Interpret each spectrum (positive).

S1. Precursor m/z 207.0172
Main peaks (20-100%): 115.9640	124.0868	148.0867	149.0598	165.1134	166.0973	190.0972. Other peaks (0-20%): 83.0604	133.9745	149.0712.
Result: No confident match or formula. tR 2.8 min.

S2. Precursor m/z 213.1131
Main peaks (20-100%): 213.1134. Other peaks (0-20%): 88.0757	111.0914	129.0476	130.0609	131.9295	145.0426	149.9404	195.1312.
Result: Likely inorganic or metal-containing ion. This scan alone may not settle the call. Confidence 0.78. tR 2.8 min.

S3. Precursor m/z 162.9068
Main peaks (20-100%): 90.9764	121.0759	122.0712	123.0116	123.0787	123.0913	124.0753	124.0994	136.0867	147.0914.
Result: Unknown. tR 2.8 min.

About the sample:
Acquired on: Q Exactive
Study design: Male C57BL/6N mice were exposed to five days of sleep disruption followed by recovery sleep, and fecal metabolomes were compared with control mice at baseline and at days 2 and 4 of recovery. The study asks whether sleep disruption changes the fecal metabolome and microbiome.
Sample metadata: run type: blank; method: C18 UHPLC, Q Exactive, positive mode
Project: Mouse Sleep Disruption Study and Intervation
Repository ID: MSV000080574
